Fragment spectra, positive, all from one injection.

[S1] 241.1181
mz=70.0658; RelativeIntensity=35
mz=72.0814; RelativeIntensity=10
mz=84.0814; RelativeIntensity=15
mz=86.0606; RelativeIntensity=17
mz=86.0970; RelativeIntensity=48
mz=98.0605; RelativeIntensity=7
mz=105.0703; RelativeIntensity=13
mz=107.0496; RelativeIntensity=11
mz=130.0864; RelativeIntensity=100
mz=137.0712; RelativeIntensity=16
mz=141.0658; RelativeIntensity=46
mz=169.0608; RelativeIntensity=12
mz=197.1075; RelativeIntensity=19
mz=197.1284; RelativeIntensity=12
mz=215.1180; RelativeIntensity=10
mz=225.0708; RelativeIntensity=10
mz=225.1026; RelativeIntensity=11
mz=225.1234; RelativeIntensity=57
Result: Best ion formula, uncertain: C11H17N2O4+. The call may need more than this one scan. Retention time: 466 s.
Peak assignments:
  197.1284: C10H17N2O2+ (CO2 lost)
  169.0608: C7H9N2O3+ (C4H8O lost)
  141.0658: C6H9N2O2+
  137.0712: C7H9N2O+
  130.0864: C6H12NO2+
  107.0496: C7H7O+
  105.0703: C8H9+
  98.0605: C5H8NO+
  86.0970: C5H12N+
  86.0606: C4H8NO+
  84.0814: C5H10N+
  72.0814: C4H10N+
  70.0658: C4H8N+

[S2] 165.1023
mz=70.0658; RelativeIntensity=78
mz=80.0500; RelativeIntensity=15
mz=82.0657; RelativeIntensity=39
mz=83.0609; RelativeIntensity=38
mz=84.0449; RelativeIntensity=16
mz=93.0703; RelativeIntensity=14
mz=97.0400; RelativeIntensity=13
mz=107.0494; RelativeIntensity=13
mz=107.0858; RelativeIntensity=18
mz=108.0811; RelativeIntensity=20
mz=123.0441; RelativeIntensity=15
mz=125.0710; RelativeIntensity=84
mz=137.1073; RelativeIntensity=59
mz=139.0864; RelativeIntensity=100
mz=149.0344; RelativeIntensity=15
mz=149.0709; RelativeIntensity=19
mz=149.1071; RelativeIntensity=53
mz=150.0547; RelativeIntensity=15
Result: Best ion formula, uncertain: C9H13N2O+. Retention time: 466 s.
Peak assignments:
  149.0709: C8H9N2O+ (CH4 lost)
  139.0864: C7H11N2O+ (C2H2 lost)
  137.1073: C8H13N2+ (CO lost)
  125.0710: C6H9N2O+ (C3H4 lost)
  108.0811: C7H10N+ (C2H3NO lost)
  107.0858: C8H11+ (CH2N2O lost)
  107.0494: C7H7O+ (C2H6N2 lost)
  97.0400: C4H5N2O+ (C5H8 lost)
  93.0703: C7H9+ (C2H4N2O lost)
  84.0449: C4H6NO+ (C5H7N lost)
  83.0609: C4H7N2+ (C5H6O lost)
  82.0657: C5H8N+ (C4H5NO lost)
  80.0500: C5H6N+ (C4H7NO lost)
  70.0658: C4H8N+ (C5H5NO lost)

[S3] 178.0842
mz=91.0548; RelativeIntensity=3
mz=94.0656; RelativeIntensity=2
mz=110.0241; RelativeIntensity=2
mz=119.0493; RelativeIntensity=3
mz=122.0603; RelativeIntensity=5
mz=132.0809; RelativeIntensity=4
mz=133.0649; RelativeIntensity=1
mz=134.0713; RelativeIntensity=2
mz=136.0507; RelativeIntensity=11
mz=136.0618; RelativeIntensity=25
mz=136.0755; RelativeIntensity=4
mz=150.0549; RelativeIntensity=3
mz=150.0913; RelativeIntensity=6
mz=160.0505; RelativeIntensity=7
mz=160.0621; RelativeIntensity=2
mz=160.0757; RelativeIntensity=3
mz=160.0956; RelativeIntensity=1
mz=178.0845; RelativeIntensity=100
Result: By mass alone: 136.0755 C8H10NO+, 136.0618 C5H6N5+, 134.0713 C7H8N3+, 122.0603 C7H8NO+, 94.0656 C6H8N+. Often a marker: 136.0755 (tyrosine immonium), 136.0618 (protonated adenine); isomers are possible. Formula: undetermined. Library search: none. Retention time: 467 s.

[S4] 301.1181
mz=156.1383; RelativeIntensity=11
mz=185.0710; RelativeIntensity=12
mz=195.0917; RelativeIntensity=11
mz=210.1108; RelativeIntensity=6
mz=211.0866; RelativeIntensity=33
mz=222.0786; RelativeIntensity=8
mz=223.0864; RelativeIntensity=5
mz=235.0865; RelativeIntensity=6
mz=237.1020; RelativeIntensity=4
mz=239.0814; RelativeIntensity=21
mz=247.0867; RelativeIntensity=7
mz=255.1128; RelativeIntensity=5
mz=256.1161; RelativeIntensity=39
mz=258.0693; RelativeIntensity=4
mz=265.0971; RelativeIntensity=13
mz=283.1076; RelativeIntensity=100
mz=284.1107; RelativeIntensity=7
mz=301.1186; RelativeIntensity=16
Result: Tentatively 3,4,5-trihydroxy-1-(9H-pyrido[3,4-b]indol-1-yl)pentan-1-one, O=C(CC(O)C(O)CO)c1nccc2c1[nH]c1ccccc12 (C16H16N2O4, [M+H]+). Likely class: Harmala alkaloids. Retention time: 471 s.
Peak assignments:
  301.1186: C16H17N2O4+ precursor
  283.1076: C16H15N2O3+ (H2O lost)
  265.0971: C16H13N2O2+ (2 H2O lost)
  255.1128: C15H15N2O2+ (CH2O2 lost)
  247.0867: C16H11N2O+ (3 H2O lost)
  239.0814: C14H11N2O2+ (C2H6O2 lost)
  237.1020: C15H13N2O+ (CH2O2 + H2O lost)
  235.0865: C15H11N2O+ (CH6O3 lost)
  223.0864: C14H11N2O+ (C2H6O3 lost)
  211.0866: C13H11N2O+ (C3H6O3 lost)
  195.0917: C13H11N2+
  185.0710: C11H9N2O+
Chance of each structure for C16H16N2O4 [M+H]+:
  3,4,5-trihydroxy-1-(9H-pyrido[3,4-b]indol-1-yl)pentan-1-one, O=C(CC(O)C(O)CO)c1nccc2c1[nH]c1ccccc12: 60%
  3,4,5-trihydroxy-2-(9H-pyrido[3,4-b]indol-1-yl)pentanal, O=CC(c1nccc2c1[nH]c1ccccc12)C(O)C(O)CO: 3%
  none of these: 37%

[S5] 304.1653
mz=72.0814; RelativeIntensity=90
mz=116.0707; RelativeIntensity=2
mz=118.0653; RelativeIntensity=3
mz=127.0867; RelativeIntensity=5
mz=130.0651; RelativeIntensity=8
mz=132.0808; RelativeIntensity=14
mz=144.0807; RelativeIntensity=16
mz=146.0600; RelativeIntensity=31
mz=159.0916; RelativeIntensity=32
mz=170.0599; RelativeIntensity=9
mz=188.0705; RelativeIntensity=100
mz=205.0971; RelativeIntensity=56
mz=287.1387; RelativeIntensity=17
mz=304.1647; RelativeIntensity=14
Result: Likely Val-trp, CC(C)C(N)C(=O)NC(Cc1c[nH]c2ccccc12)C(=O)O or a close isomer (C16H21N3O3, [M+H]+). Likely class: Carboxylic acids and derivatives. Retention time: 472 s.
Peak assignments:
  304.1647: C16H22N3O3+ precursor
  287.1387: C16H19N2O3+ (NH3 lost)
  205.0971: C11H13N2O2+ (C5H9NO lost)
  188.0705: C11H10NO2+
  170.0599: C11H8NO+
  159.0916: C10H11N2+
  146.0600: C9H8NO+
  144.0807: C10H10N+
  132.0808: C9H10N+
  130.0651: C9H8N+
  127.0867: C6H11N2O+
  72.0814: C4H10N+
Chance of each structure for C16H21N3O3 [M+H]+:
  Val-trp, CC(C)C(N)C(=O)NC(Cc1c[nH]c2ccccc12)C(=O)O: 86%
  none of these: 14%

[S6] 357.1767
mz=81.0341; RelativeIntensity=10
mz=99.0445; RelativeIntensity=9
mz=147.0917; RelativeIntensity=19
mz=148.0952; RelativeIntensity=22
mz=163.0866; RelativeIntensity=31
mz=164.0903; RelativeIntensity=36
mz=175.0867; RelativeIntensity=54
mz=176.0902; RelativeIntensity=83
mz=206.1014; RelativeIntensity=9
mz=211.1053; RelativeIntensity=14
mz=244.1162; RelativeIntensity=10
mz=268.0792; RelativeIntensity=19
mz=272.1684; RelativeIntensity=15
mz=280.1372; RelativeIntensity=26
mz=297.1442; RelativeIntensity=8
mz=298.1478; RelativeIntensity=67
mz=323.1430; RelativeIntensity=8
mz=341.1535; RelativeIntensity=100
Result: The ion is C15H25N4O6+. This scan alone may not settle the call. Retention time: 474 s.
Peak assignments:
  297.1442: C14H21N2O5+ (CH4N2O lost)
  175.0867: C10H11N2O+
  163.0866: C9H11N2O+
  147.0917: C9H11N2+
  99.0445: C5H7O2+
  81.0341: C5H5O+

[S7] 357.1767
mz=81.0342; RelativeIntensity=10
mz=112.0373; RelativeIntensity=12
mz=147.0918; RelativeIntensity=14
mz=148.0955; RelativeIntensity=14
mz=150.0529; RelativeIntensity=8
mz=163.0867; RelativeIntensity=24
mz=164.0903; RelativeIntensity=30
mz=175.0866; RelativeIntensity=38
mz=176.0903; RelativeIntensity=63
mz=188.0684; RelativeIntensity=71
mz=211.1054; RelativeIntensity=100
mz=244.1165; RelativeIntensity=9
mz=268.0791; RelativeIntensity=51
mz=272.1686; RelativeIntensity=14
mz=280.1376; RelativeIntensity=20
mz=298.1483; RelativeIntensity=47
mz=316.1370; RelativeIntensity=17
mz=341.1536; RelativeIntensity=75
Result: The ion is C15H25N4O6+. This scan alone may not settle the call. Retention time: 475 s.
Peak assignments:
  175.0866: C10H11N2O+
  163.0867: C9H11N2O+
  147.0918: C9H11N2+
  81.0342: C5H5O+

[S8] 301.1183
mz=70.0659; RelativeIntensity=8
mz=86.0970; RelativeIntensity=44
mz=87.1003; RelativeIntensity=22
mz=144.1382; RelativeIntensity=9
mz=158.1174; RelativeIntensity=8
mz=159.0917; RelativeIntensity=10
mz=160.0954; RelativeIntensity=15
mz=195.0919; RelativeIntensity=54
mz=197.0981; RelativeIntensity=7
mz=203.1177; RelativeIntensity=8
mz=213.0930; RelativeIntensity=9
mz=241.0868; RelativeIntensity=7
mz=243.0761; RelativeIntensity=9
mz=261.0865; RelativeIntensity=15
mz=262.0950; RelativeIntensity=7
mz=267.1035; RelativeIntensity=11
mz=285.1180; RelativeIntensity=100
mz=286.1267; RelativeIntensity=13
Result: The ion is C16H17N2O4+. This scan alone may not settle the call. Much of the strong signal is not assigned to this ion. Retention time: 476 s.

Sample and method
Organism or sample type: Streptomyces sp. 11-1-2
Instrument: Q Exactive
Preparation in this study: Agar plate cultures extracted with ethyl acetate, dried, redissolved in methanol; Vanquish UHPLC, C18 column, water/acetonitrile with formic acid gradient, Q Exactive Orbitrap, mixed polarity mode.
Medium: yeast extract-malt extract-starch agar
Material: agar culture ethyl acetate extract
Genotype: wild type
Strain: 11-1-2
Time: 14 days
Data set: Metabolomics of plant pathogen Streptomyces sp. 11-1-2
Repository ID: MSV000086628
